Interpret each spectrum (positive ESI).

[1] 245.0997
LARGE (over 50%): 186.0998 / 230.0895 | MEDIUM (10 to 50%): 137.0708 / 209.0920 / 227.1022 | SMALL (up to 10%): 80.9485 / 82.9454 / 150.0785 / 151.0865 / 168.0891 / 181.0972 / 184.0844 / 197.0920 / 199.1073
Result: Fragments with one fitting formula: 151.0865 C8H11N2O+, 137.0708 C7H9N2O+. Retention time: 0.7 min.

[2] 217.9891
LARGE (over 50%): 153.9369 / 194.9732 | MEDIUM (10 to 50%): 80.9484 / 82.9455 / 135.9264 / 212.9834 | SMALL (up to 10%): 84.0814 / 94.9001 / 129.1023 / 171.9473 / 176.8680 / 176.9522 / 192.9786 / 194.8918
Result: Reads as inorganic or metal-containing ion. A better scan would help confirm this. (p = 0.78). Retention time: 0.6 min.

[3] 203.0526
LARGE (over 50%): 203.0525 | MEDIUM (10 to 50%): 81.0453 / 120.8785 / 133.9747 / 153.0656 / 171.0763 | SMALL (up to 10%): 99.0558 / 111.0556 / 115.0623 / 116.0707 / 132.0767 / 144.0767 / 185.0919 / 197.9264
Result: Fragments with one fitting formula: 111.0556 C5H7N2O+, 99.0558 C4H7N2O+, 81.0453 C4H5N2+. Retention time: 0.7 min.

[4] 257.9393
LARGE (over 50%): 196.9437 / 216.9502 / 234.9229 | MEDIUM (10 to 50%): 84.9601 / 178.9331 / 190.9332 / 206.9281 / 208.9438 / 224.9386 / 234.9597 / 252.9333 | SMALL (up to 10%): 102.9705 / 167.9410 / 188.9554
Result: Reads as inorganic or metal-containing ion. (p = 0.80). Retention time: 0.6 min.

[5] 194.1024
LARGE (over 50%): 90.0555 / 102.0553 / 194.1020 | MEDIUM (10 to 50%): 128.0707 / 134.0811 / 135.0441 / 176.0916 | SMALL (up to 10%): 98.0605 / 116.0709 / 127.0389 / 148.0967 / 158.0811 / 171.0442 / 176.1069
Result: Tentatively CC(NCC(O)C(O)CO)C(=O)O or a related isomer (C7H15NO5, [M+H]+). Likely class: Carboxylic acids and derivatives. (p = 0.56). Retention time: 0.7 min.
Assigned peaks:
- 194.1020 C7H16NO5+ (precursor)
- 176.0916 C7H14NO4+ loss of H2O
- 158.0811 C7H12NO3+ loss of 2 H2O
- 148.0967 C6H14NO3+ loss of CH2O2
- 134.0811 C5H12NO3+ loss of C2H4O2
- 128.0707 C6H10NO2+ loss of CH6O3
- 127.0389 C6H7O3+ loss of CH9NO2
- 116.0709 C5H10NO2+ loss of C2H6O3
- 102.0553 C4H8NO2+ loss of C3H8O3
- 98.0605 C5H8NO+ loss of C2H8O4
- 90.0555 C3H8NO2+
Ranked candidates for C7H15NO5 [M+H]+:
- CC(NCC(O)C(O)CO)C(=O)O: 0.49
- other: 0.51

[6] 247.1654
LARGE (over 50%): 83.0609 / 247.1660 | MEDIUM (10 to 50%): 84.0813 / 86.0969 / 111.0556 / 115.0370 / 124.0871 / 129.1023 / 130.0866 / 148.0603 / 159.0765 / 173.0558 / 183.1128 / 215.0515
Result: Best ion formula, uncertain: C11H23N2O4+. (p = 0.52). Retention time: 0.6 min.
Assigned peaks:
- 247.1660 C11H23N2O4+ (precursor)
- 183.1128 C9H15N2O2+ loss of C2H8O2
- 159.0765 C6H11N2O3+ loss of C5H12O
- 148.0603 C5H10NO4+ loss of C6H13N
- 130.0866 C6H12NO2+
- 129.1023 C6H13N2O+
- 111.0556 C5H7N2O+
- 86.0969 C5H12N+
- 84.0813 C5H10N+
- 83.0609 C4H7N2+

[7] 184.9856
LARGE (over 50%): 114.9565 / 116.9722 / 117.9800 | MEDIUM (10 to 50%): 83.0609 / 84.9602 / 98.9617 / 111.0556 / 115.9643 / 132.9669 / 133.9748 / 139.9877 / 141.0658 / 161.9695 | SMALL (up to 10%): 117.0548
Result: Reads as inorganic or metal-containing ion. (p = 0.80). Retention time: 0.7 min.

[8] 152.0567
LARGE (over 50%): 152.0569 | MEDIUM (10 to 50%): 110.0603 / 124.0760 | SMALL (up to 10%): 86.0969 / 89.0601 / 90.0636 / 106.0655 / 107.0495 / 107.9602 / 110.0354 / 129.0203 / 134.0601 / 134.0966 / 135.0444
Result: Best ion formula, uncertain: C5H6N5O+. Retention time: 0.9 min.

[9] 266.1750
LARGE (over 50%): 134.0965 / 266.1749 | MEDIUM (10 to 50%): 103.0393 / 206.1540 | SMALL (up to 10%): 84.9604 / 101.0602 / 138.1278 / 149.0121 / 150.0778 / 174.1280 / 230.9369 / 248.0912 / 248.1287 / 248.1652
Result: C15H24NO3+; most likely C15H23NO3 as [M+H]+. No structure assigned. (p = 0.80). Retention time: 0.7 min.
Assigned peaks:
- 266.1749 C15H24NO3+ (precursor)
- 248.1652 C15H22NO2+ loss of H2O
- 206.1540 C13H20NO+ loss of C2H4O2
- 174.1280 C12H16N+ loss of C3H8O3
- 138.1278 C9H16N+
- 134.0965 C9H12N+
- 103.0393 C4H7O3+
- 101.0602 C5H9O2+

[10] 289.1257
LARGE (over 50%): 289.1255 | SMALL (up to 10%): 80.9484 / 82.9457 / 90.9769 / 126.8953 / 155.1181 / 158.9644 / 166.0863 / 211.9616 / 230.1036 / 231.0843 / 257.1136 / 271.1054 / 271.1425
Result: Fragments with one fitting formula: 155.1181 C8H15N2O+. Retention time: 0.7 min.

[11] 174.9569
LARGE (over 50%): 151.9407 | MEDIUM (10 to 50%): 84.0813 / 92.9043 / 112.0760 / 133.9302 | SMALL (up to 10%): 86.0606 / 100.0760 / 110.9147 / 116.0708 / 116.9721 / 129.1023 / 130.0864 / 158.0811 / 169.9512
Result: Reads as inorganic or metal-containing ion. A better scan would help confirm this. (p = 0.78). Retention time: 0.6 min.

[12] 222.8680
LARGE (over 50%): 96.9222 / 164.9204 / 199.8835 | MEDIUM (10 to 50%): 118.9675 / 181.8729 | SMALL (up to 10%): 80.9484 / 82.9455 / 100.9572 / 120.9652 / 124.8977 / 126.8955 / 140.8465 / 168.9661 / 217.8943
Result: Reads as inorganic or metal-containing ion. (p = 0.80). Retention time: 0.6 min.

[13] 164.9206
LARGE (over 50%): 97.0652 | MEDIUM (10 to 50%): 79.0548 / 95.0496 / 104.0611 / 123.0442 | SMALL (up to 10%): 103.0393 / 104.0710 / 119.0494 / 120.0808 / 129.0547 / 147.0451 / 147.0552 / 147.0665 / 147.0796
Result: Unknown. Retention time: 0.6 min.

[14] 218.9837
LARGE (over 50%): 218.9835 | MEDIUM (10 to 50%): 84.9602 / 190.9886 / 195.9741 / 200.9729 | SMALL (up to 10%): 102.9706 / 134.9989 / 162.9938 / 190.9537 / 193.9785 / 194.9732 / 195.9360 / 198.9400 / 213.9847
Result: Reads as inorganic or metal-containing ion. (p = 0.80). Retention time: 0.6 min.

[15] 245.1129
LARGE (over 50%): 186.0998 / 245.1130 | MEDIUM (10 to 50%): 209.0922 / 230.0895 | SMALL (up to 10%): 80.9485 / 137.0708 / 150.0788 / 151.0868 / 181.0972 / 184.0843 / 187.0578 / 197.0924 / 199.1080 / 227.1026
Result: [M+H]+ of C10H16N2O5, probably Palythine, COC1=C(NCC(=O)O)CC(O)(CO)CC1=N. (p = 0.78). Retention time: 0.7 min.
Assigned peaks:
- 245.1130 C10H17N2O5+ (precursor)
- 230.0895 C9H14N2O5+•
- 227.1026 C10H15N2O4+ loss of H2O
- 209.0922 C10H13N2O3+ loss of 2 H2O
- 199.1080 C9H15N2O3+ loss of CH2O2
- 197.0924 C9H13N2O3+ loss of CH4O2
- 181.0972 C9H13N2O2+ loss of CH2O2 + H2O
- 151.0868 C8H11N2O+ loss of C2H6O4
- 137.0708 C7H9N2O+
Ranked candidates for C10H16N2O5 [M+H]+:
- Palythine, COC1=C(NCC(=O)O)CC(O)(CO)CC1=N: 0.78
- other: 0.22

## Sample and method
Source given for the study: environmental samples
Mass spectrometer: Q Exactive
Study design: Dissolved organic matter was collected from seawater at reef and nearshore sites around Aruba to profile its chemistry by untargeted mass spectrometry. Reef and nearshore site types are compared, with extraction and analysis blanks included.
Material: seawater dissolved organic matter
Method: C18 reverse phase, Q Exactive
Setting: nearshore
Depth (m): 14
Extract: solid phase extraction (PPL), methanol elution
Data set: DOM samples from Aruba 2019
Tags: dissolved organic matter
Repository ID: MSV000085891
